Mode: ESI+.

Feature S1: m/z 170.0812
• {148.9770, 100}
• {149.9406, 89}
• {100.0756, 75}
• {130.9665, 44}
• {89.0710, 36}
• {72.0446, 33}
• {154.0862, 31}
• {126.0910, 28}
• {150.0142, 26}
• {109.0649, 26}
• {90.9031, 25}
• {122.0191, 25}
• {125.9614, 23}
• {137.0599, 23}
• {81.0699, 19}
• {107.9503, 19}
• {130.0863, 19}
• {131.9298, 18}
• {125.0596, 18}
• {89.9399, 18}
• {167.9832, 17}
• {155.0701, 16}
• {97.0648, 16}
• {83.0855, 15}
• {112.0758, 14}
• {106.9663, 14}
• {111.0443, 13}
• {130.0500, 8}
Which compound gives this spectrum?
Composition C8H12NO3+; not identified further. A better scan would help confirm this. Some main peaks are unassigned, so the spectrum may be mixed. Retention 552 s.

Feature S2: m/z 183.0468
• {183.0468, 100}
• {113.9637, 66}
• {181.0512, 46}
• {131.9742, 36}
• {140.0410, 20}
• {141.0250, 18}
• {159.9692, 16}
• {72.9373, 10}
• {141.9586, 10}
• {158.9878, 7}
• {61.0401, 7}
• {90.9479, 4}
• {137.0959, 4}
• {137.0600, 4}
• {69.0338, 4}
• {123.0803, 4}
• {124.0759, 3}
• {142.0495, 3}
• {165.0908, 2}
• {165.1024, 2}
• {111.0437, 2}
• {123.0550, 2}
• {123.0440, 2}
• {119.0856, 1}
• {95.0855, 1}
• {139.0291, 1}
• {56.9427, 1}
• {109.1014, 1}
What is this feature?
Likely iron adduct ion: FeC8H15O+. Estimated probability 0.73. Retention 551 s.

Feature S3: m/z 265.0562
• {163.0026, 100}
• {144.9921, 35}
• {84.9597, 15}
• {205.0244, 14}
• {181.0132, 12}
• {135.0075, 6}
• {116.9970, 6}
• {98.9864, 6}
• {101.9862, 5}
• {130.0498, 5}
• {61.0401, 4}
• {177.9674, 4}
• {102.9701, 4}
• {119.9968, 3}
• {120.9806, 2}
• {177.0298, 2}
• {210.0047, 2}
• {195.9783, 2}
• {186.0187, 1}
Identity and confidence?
Candidate ion formulas, none certain: C6H15N2NaO6P+ 0.09. Retention 540 s.

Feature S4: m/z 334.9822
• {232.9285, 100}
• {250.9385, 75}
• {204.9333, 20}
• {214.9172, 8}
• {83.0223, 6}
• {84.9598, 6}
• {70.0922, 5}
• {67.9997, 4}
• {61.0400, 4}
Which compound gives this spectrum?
Reads as inorganic or metal-containing ion. Estimated probability 0.80. Retention 565 s.

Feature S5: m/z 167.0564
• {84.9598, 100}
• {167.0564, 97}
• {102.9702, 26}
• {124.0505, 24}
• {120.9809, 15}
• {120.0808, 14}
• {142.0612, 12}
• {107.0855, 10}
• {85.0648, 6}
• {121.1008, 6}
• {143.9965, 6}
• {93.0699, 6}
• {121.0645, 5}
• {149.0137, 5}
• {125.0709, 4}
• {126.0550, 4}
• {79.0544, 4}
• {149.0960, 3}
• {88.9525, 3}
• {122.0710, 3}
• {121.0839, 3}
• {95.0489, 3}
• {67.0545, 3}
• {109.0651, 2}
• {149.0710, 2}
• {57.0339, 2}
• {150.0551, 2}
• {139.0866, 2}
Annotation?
C6H7N4O2+; most likely C6H6N4O2 as [M+H]+. No structure assigned. Some main peaks are unassigned, so the spectrum may be mixed. Retention 557 s.

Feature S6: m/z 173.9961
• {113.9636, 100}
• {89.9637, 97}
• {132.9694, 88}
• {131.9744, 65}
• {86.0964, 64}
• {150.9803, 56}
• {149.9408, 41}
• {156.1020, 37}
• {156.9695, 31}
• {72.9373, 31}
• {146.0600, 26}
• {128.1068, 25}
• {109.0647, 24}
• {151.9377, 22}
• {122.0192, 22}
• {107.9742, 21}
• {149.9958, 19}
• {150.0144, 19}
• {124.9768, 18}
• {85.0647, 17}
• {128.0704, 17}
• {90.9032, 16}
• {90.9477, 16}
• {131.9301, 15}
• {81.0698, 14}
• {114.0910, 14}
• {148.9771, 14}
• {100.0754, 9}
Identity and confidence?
Likely iron adduct ion: FeC3H8N3O2+. Estimated probability 0.97. Retention 560 s.

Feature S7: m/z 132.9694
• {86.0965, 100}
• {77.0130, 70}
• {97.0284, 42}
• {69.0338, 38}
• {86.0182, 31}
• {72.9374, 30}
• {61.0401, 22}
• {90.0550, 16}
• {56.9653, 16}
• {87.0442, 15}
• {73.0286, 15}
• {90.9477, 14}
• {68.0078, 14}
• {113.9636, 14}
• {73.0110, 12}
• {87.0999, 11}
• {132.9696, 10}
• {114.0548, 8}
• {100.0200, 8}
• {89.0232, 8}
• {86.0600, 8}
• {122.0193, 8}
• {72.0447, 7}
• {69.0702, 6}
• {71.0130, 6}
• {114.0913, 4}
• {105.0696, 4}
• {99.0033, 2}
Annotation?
Unassigned. Retention 546 s.

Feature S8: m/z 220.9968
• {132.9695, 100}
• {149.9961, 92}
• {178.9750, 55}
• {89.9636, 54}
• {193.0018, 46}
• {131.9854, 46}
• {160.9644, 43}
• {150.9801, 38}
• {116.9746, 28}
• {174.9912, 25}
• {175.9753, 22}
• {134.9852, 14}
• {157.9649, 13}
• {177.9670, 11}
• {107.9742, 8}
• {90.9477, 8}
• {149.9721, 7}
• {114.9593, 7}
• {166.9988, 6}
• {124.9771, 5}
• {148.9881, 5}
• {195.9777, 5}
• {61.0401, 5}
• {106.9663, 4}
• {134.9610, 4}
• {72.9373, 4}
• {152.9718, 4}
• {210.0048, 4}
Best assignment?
Reads as inorganic or metal-containing ion. Estimated probability 0.80. Retention 569 s.

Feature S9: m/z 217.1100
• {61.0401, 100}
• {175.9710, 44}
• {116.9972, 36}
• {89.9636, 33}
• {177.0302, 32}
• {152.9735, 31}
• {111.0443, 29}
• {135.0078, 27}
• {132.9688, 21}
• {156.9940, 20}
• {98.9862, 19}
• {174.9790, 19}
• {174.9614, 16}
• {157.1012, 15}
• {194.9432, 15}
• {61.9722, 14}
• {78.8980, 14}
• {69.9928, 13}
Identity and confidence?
By mass alone: 157.1012 C12H13+. Retention 553 s.

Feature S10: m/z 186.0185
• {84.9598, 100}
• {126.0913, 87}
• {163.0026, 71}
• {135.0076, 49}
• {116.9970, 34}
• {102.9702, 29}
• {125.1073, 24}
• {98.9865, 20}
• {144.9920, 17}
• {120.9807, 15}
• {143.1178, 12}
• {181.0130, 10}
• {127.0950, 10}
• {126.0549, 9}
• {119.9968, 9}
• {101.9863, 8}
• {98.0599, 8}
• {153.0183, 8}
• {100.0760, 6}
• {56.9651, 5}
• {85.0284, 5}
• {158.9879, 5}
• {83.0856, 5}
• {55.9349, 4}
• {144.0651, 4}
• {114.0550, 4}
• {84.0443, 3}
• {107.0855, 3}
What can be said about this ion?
Unassigned. Retention 541 s.

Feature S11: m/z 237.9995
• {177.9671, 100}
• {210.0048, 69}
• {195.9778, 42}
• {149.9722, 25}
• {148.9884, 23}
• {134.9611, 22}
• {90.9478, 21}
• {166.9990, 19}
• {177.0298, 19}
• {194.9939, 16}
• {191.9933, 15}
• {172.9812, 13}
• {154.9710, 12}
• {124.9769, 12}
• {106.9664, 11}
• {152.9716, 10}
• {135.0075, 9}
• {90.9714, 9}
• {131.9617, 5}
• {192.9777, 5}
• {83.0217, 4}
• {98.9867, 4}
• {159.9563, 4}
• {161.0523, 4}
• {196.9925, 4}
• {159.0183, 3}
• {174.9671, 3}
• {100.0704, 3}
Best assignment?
Reads as inorganic or metal-containing ion. Estimated probability 0.80. Retention 550 s.

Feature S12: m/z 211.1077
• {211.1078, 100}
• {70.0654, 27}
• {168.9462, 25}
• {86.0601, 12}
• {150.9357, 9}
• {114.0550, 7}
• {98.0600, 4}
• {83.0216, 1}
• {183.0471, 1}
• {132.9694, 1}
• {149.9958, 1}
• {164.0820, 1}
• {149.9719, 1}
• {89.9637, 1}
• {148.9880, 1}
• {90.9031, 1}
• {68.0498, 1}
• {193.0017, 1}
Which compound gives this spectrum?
C10H15N2O3+; most likely C10H14N2O3 as [M+H]+. No structure assigned. Likely class: Carboxylic acids and derivatives. Estimated probability 0.88. Retention 566 s.
Ranked candidates for C10H14N2O3 [M+H]+: 48% Cyclic-Pro-hyp, O=C1C2CC(O)CN2C(=O)C2CCCN12 | 52% none of these
Peaks: m/z 70.0654 C4H8N+ | m/z 86.0601 C4H8NO+ | m/z 98.0600 C5H8NO+ | m/z 114.0550 C5H8NO2+ (loss of C5H7NO) | m/z 211.1078 C10H15N2O3+ (precursor)

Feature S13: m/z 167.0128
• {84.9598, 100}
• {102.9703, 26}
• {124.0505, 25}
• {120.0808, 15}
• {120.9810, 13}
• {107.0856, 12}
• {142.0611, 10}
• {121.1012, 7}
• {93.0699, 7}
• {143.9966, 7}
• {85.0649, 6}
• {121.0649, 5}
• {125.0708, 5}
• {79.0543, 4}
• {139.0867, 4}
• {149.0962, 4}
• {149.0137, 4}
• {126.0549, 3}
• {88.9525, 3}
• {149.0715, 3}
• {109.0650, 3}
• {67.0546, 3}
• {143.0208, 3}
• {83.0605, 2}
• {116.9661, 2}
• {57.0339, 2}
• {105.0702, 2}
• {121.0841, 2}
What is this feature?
Reads as inorganic or metal-containing ion. A better scan would help confirm this. Estimated probability 0.78. Retention 556 s.

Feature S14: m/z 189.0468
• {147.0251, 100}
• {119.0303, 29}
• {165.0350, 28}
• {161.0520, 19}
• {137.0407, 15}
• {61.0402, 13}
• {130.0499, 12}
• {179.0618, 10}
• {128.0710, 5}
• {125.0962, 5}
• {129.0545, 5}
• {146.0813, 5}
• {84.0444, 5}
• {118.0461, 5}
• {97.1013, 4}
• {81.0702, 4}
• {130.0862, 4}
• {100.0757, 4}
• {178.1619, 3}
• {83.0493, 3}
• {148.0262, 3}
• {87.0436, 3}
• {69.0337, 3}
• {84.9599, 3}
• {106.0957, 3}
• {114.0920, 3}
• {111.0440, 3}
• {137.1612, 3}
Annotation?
Losses from the precursor: CO to 161.0520. By mass alone: 130.0499 C5H8NO3+, 128.0710 C6H10NO2+. Retention 563 s.

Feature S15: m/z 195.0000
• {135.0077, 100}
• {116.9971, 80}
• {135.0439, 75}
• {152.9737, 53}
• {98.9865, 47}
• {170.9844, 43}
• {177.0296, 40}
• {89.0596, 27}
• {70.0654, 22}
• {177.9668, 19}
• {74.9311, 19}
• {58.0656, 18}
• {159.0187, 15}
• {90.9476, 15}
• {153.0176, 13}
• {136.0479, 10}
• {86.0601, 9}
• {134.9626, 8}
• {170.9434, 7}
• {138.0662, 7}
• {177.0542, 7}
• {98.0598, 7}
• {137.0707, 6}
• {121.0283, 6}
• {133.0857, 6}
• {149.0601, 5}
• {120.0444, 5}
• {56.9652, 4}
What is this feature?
Likely calcium adduct ion: CaC4H11O4S+. Estimated probability 0.53. Retention 549 s.

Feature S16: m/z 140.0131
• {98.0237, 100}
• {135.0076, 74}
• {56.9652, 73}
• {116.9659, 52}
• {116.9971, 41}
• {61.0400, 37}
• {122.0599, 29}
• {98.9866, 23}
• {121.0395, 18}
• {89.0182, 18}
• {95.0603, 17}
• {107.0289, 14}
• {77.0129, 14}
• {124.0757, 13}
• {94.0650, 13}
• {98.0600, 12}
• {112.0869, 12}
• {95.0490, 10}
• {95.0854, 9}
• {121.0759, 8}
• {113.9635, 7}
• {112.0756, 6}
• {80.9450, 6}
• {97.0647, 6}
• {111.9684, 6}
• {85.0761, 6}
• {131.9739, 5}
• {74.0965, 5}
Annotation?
No annotation. Retention 562 s.

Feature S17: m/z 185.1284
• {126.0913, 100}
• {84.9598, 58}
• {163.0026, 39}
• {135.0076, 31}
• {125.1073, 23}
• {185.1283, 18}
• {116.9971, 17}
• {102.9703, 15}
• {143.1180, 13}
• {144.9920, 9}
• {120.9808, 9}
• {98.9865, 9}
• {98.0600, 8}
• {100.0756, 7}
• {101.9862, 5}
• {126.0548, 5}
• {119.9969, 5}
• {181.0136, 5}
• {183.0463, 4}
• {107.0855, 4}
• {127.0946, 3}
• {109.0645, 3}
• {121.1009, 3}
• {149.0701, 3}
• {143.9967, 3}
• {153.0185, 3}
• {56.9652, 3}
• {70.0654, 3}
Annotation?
C9H17N2O2+; most likely C9H16N2O2 as [M+H]+. No structure assigned. Some main peaks are unassigned, so the spectrum may be mixed. Retention 554 s.

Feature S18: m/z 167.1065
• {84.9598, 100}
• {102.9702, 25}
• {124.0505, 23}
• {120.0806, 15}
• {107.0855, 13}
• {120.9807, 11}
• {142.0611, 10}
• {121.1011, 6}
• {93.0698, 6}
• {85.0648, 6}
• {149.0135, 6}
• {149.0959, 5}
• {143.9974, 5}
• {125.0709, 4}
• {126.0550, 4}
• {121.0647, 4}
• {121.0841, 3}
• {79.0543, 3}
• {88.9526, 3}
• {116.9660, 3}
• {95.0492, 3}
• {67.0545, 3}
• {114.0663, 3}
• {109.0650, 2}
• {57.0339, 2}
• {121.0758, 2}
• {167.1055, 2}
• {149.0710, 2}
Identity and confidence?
Losses from the precursor: C2H4O2 to 107.0855. By mass alone: 149.0959 C10H13O+, 124.0505 C5H6N3O+, 121.1011 C9H13+, 120.0806 C8H10N+, 107.0855 C8H11+, 93.0698 C7H9+, 85.0648 C5H9O+. Retention 540 s.

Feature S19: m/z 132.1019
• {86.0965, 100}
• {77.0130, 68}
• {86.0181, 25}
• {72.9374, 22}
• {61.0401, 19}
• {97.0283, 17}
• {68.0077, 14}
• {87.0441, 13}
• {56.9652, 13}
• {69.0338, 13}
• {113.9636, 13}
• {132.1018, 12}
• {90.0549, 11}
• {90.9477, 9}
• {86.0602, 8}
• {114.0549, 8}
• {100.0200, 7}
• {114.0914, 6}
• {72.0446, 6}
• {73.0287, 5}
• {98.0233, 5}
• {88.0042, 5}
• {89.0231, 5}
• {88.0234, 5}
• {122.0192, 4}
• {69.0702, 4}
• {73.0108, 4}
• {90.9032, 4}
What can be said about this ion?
C6H14NO2+; most likely C6H13NO2 as [M+H]+. No structure assigned. Some main peaks are unassigned, so the spectrum may be mixed. Retention 548 s.

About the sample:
Mass spectrometer: Q Exactive
Study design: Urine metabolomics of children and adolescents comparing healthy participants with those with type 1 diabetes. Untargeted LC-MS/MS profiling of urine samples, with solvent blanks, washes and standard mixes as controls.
Run type: blank
Method: C18 RP-UHPLC positive mode, Q Exactive
Dataset: SEED Grants - - Urine
